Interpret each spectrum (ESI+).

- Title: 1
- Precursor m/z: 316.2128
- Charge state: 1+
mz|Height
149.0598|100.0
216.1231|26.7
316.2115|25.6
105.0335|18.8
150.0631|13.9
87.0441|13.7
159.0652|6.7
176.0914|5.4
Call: Ion C16H30NO5+, likely [M+H]+ of C16H29NO5; structure open. This scan alone may not settle the call. (p = 0.87). Eluted at 1.2 min.
Peak formulas, by exact mass: 87.0441: C4H7O2+; 105.0335: C7H5O+; 149.0598: C9H9O2+; 159.0652: C7H11O4+; 176.0914: C7H14NO4+; 216.1231: C10H18NO4+; 316.2115: precursor
Structure candidates for C16H29NO5 [M+H]+, most likely first: 0.40 COC(=O)CCC(=O)OCCN1C(C)(C)CC(O)CC1(C)C; 0.05 C=C(CC(=O)OC)OOCCN1C(C)(C)CC(O)CC1(C)C; 0.03 COC(=O)CCC(=O)OCCN1C(C)(C)CCC(O)C1(C)C; 0.52 other

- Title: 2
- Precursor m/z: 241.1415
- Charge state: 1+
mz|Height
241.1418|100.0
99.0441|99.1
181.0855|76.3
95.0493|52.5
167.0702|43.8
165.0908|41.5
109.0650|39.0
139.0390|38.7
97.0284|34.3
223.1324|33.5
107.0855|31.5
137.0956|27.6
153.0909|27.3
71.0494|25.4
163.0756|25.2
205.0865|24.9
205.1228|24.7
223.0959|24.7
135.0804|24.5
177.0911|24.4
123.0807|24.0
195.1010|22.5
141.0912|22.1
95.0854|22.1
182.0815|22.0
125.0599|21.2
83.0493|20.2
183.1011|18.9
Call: Mass differences fit C2H6O to 195.1010. Low-mass fragments fit 107.0855 C8H11+, 95.0854 C7H11+, 71.0494 C4H7O+. Formula: undetermined. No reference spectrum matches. Eluted at 1.3 min.

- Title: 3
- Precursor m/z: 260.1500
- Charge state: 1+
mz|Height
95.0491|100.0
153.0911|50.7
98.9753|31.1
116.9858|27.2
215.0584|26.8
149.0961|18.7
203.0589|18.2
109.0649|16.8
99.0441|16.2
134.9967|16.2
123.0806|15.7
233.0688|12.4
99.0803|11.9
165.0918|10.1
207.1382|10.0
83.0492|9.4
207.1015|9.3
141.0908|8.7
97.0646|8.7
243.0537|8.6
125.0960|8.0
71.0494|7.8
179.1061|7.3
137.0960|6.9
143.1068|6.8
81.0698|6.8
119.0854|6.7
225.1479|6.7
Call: Tentative composition C12H22NO5+. This scan alone may not settle the call. (p = 0.80). Eluted at 1.3 min.
Peak formulas, by exact mass: 71.0494: C4H7O+; 81.0698: C6H9+; 83.0492: C5H7O+; 95.0491: C6H7O+; 97.0646: C6H9O+; 99.0441: C5H7O2+; 99.0803: C6H11O+; 109.0649: C7H9O+; 119.0854: C9H11+; 137.0960: C9H13O+; 141.0908: C8H13O2+; 143.1068: C8H15O2+; 149.0961: C10H13O+; 153.0911: C9H13O2+; 165.0918: C10H13O2+ (loss of C2H9NO3); 179.1061: C11H15O2+ (loss of CH7NO3); 207.1015: C12H15O3+ (loss of 2 H2O + NH3)

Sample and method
Organism or sample type: Homo sapiens
Mass spectrometer: Q Exactive
Run details: extract: ethanol-water (9:1); time: day 7; method: C18 reverse phase, positive ESI, Q Exactive; material: oral cavity swab
